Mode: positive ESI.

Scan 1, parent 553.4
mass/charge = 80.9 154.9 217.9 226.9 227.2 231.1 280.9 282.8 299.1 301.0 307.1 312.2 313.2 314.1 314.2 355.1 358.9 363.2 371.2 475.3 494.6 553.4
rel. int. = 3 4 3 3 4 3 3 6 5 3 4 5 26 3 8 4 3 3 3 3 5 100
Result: Ion formula probably C33H54NaO5+. A better scan would help confirm this. Retention 350 s.

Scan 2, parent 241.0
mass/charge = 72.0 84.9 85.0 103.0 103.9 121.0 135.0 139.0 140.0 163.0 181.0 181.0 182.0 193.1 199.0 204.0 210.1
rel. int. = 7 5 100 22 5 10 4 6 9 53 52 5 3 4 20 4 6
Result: Reads as inorganic or metal-containing ion. Confidence 0.80. Retention 200 s.

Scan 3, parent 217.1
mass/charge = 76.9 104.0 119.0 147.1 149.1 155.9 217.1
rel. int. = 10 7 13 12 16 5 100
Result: Reads as inorganic or metal-containing ion. A better scan would help confirm this. Confidence 0.73. Retention 354 s.

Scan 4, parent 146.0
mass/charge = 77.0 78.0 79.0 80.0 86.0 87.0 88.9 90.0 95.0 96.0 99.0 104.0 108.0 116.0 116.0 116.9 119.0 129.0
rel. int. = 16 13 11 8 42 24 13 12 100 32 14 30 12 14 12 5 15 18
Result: Reads as inorganic or metal-containing ion. A better scan would help confirm this. Confidence 0.67. Retention 242 s.

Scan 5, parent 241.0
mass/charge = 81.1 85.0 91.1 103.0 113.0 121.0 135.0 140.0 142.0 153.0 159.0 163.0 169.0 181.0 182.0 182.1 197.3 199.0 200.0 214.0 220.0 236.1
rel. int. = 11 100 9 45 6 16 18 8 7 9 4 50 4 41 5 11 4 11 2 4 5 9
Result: Reads as inorganic or metal-containing ion. Confidence 0.80. Retention 163 s.

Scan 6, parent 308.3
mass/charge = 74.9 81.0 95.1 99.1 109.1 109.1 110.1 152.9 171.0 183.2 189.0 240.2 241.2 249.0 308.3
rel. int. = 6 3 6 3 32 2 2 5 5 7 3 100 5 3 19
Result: C18H34N3O+; most likely C18H33N3O as [M+H]+. No structure assigned. Likely class: Fatty Acyls. Confidence 0.77. Retention 237 s.
Possible structures for C18H33N3O [M+H]+ (probability): CCCCCCCCCCCC(=O)NCCCn1cccn1 (in silico) 16%; something else 84%

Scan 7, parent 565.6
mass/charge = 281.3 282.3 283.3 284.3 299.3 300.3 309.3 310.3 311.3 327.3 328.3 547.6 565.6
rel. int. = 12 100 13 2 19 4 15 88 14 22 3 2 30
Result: [M+H]+ of C36H72N2O2; probably N-[2-(hexadecanoylamino)ethyl]octadecanamide, CCCCCCCCCCCCCCCCCC(=O)NCCNC(=O)CCCCCCCCCCCCCCC or a near isomer. Likely class: Fatty Acyls. Confidence 0.73. Retention 339 s.
Possible structures for C36H72N2O2 [M+H]+ (probability): N-[2-(hexadecanoylamino)ethyl]octadecanamide, CCCCCCCCCCCCCCCCCC(=O)NCCNC(=O)CCCCCCCCCCCCCCC 73%; something else 27%

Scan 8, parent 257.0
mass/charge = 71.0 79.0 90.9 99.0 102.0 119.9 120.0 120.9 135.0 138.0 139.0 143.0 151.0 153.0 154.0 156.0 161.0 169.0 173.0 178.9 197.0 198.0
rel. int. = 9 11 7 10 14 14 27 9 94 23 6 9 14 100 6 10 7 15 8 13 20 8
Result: Reads as inorganic or metal-containing ion. A better scan would help confirm this. Confidence 0.71. Retention 149 s.

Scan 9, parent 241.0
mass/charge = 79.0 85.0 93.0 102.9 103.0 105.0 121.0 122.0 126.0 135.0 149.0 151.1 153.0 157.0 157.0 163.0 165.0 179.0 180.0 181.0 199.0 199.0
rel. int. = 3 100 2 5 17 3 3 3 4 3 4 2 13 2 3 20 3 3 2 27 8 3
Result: Reads as inorganic or metal-containing ion. Confidence 0.80. Retention 147 s.

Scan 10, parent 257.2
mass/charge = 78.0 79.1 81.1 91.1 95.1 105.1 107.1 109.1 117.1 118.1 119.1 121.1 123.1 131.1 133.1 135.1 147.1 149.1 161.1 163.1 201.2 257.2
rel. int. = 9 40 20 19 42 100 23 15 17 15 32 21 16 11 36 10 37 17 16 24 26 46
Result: Ion formula probably C19H29+. Confidence 0.56. Retention 270 s.
Possible structures for C19H28 [M+H]+ (probability): CC12C=CCC1C1CCC3CC=CCC3(C)C1CC2 10%; something else 90%

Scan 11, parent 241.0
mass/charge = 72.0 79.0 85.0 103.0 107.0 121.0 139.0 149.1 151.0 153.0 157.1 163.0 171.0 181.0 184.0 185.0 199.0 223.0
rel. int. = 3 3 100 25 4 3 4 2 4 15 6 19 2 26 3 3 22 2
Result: Reads as inorganic or metal-containing ion. Confidence 0.80. Retention 145 s.

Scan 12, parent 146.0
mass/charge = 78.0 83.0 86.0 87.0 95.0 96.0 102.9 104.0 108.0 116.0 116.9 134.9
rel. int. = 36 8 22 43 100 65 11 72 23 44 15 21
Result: Reads as inorganic or metal-containing ion. A better scan would help confirm this. Confidence 0.58. Retention 243 s.

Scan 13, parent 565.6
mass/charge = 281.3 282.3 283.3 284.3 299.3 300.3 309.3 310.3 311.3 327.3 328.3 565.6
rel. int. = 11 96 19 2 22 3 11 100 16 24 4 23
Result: [M+H]+ of C36H72N2O2; a weak lead is N-[2-(hexadecanoylamino)ethyl]octadecanamide, CCCCCCCCCCCCCCCCCC(=O)NCCNC(=O)CCCCCCCCCCCCCCC or something close to it. A better scan would help confirm this. Confidence 0.69. Retention 337 s.
Possible structures for C36H72N2O2 [M+H]+ (probability): N-[2-(hexadecanoylamino)ethyl]octadecanamide, CCCCCCCCCCCCCCCCCC(=O)NCCNC(=O)CCCCCCCCCCCCCCC 69%; something else 31%

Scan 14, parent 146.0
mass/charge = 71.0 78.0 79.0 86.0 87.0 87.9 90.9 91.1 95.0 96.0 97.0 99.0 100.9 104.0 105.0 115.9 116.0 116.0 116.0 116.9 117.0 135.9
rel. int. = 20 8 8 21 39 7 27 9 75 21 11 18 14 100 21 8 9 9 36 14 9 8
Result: Reads as inorganic or metal-containing ion. A better scan would help confirm this. Confidence 0.67. Retention 230 s.

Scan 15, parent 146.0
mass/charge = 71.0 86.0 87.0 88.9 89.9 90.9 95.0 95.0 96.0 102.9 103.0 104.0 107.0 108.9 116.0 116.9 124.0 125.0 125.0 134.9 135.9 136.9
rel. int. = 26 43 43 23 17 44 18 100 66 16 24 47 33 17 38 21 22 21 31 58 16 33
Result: Reads as inorganic or metal-containing ion. A better scan would help confirm this. Confidence 0.71. Retention 152 s.

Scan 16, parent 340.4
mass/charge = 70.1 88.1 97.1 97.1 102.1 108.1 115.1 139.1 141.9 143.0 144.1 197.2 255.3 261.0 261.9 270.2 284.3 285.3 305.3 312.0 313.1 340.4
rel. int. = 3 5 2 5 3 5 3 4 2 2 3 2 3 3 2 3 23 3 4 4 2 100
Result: C22H46NO+; most likely C22H45NO as [M+H]+. No structure assigned. Retention 323 s.

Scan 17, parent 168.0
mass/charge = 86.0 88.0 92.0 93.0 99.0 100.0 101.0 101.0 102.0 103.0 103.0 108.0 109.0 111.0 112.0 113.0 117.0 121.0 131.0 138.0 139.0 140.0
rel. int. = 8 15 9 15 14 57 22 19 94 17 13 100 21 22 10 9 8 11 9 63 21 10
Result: Reads as magnesium adduct ion (MgC5H8N2OS+). Confidence 0.67. Retention 164 s.

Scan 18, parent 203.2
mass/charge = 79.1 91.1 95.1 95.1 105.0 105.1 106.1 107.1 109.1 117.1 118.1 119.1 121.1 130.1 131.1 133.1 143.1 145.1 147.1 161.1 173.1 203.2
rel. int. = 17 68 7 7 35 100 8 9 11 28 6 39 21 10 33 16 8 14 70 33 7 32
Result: The ion is C15H23+. A better scan would help confirm this. Confidence 0.98. Retention 236 s.

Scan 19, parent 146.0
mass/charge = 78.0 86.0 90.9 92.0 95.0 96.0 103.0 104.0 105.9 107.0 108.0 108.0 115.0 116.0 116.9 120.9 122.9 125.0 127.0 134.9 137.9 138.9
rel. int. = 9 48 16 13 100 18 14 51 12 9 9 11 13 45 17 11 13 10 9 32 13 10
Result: Reads as inorganic or metal-containing ion. A better scan would help confirm this. Confidence 0.70. Retention 181 s.

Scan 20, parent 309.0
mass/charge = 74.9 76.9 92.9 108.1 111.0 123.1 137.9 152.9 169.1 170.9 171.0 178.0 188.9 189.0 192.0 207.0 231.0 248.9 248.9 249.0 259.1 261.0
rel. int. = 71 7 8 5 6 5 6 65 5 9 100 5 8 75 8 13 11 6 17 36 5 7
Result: Reads as inorganic or metal-containing ion. Confidence 0.80. Retention 144 s.

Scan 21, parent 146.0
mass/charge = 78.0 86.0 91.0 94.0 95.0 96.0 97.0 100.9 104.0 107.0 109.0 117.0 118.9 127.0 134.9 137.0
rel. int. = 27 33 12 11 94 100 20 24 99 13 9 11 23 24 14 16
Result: Reads as inorganic or metal-containing ion. A better scan would help confirm this. Confidence 0.70. Retention 241 s.

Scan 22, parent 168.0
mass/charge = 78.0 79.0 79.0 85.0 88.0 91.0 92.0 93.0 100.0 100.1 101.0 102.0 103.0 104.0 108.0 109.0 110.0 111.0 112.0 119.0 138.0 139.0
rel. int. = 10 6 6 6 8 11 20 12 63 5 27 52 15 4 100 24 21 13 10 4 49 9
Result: Reads as magnesium adduct ion (MgC5H8N2OS+). Confidence 0.67. Retention 171 s.

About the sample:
Acquired on: Maxis II HD Bruker q-TOF
Study design: A library of pure natural product standards isolated from various species was analyzed by untargeted LC-MS/MS in positive ion mode to build spectral libraries. of 96-well plates were pooled by column, and blank runs are included.
Run type: standard
Title: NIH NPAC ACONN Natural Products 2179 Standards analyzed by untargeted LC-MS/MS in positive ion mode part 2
